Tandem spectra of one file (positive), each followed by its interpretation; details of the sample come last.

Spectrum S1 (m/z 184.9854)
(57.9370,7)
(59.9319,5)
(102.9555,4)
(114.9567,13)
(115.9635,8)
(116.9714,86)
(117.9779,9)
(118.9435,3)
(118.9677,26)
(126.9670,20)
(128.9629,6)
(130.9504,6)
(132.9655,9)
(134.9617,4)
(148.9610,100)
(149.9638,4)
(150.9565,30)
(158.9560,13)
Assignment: Reads as inorganic or metal-containing ion. Confidence 0.80. Retention 731 s.

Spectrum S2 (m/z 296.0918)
(168.0806,7) C12H10N+
(180.0795,5) C13H10N+
(200.0670,6)
(226.0509,2) C13H8NO3+ (C4H6O lost)
(228.1020,2)
(236.0719,28) C15H10NO2+ (C2H4O2 lost)
(237.0753,6)
(240.0639,7) C14H10NO3+ (C3H4O lost)
(268.0611,29) C15H10NO4+ (C2H4 lost)
(269.0602,4)
(296.0915,100) precursor
Assignment: Tentative composition C17H14NO4+. Confidence 0.70. Retention 66 s.

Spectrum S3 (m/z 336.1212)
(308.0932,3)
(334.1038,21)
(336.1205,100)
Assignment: The ion is C18H19NNaO4+. A better scan would help confirm this. Retention 324 s.

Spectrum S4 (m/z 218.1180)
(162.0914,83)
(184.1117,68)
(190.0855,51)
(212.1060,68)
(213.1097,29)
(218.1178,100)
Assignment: The ion is C13H16NO2+. A better scan would help confirm this. Retention 321 s.

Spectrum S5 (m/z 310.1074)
(182.0591,8) C12H8NO+
(183.0627,1)
(210.0547,20) C13H8NO2+
(210.0918,14) C14H12NO+
(211.0573,3)
(211.0932,2)
(236.0718,2)
(238.0862,100) C15H12NO2+ (C3H4O2 lost)
(239.0889,15)
(240.0916,2)
(282.0760,31) C16H12NO4+ (C2H4 lost)
(283.0790,7)
(310.1073,40) precursor
Assignment: Tentative composition C18H16NO4+. Confidence 0.58. Retention 149 s.

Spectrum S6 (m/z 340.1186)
(182.0605,25) C12H8NO+
(183.0621,4)
(186.0559,4)
(210.0537,28) C13H8NO2+
(254.0442,14) C14H8NO4+ (C5H10O lost)
(282.0762,100) C16H12NO4+ (C3H6O lost)
(283.0797,14)
(340.1176,16) precursor
Assignment: Tentative composition C19H18NO5+. Confidence 0.73. Retention 181 s.

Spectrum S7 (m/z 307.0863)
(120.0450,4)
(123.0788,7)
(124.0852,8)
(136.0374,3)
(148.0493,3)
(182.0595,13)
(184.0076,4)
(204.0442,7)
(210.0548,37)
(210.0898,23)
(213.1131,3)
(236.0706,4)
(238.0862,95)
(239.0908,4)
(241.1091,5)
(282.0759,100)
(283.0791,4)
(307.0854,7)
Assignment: Reads as metal adduct ion. Confidence 0.63. Retention 155 s.

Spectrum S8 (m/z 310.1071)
(182.0599,8) C12H8NO+
(210.0550,15) C13H8NO2+
(210.0904,10) C14H12NO+
(211.0605,4)
(238.0865,100) C15H12NO2+ (C3H4O2 lost)
(239.0896,12)
(240.0989,2)
(282.0759,20) C16H12NO4+ (C2H4 lost)
(283.0823,3)
(310.1084,36) precursor
Assignment: Tentative composition C18H16NO4+. Confidence 0.58. Retention 141 s.

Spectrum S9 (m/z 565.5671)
(80.9473,2)
(281.2948,11) C18H37N2+
(282.2797,100) C18H36NO+
(283.2824,25)
(284.2901,2)
(299.3058,27) C18H39N2O+
(300.3101,6)
(309.3280,16) C20H41N2+
(310.3112,92) C20H40NO+
(311.3113,26)
(312.3182,6)
(327.3391,23) C20H43N2O+
(328.3430,6)
(563.3823,2)
(565.5610,8) precursor
Assignment: [M+H]+ of C36H72N2O2; probably N-[2-(hexadecanoylamino)ethyl]octadecanamide, CCCCCCCCCCCCCCCCCC(=O)NCCNC(=O)CCCCCCCCCCCCCCC or a near isomer. Likely class: Fatty Acyls. Confidence 0.73. Retention 606 s.
Structure candidates for C36H72N2O2 [M+H]+, most likely first: N-[2-(hexadecanoylamino)ethyl]octadecanamide, CCCCCCCCCCCCCCCCCC(=O)NCCNC(=O)CCCCCCCCCCCCCCC 0.73 | none of these 0.27

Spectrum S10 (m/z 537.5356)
(264.2684,1)
(281.2952,15) C18H37N2+
(282.2792,100) C18H36NO+
(283.2824,19)
(284.2870,3)
(299.3052,20) C18H39N2O+
(300.3103,3)
(537.5345,3) precursor
Assignment: Tentatively N-[2-(hexadecanoylamino)ethyl]hexadecanamide, CCCCCCCCCCCCCCCC(=O)NCCNC(=O)CCCCCCCCCCCCCCC or a related isomer (C34H68N2O2, [M+H]+). Likely class: Fatty Acyls. Confidence 0.68. Retention 583 s.
Structure candidates for C34H68N2O2 [M+H]+, most likely first: N-[2-(hexadecanoylamino)ethyl]hexadecanamide, CCCCCCCCCCCCCCCC(=O)NCCNC(=O)CCCCCCCCCCCCCCC 0.68 | none of these 0.32

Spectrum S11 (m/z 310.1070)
(182.0602,6) C12H8NO+
(210.0543,16) C13H8NO2+
(210.0928,13) C14H12NO+
(211.0558,4)
(236.0701,3)
(238.0864,100) C15H12NO2+ (C3H4O2 lost)
(239.0906,22)
(282.0758,26) C16H12NO4+ (C2H4 lost)
(283.0816,4)
(310.1075,45) precursor
Assignment: Tentative composition C18H16NO4+. Confidence 0.58. Retention 139 s.

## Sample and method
Mass spectrometer: impact
This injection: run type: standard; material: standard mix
Keywords: IBD, Biopsy, GNPS, metabolomics
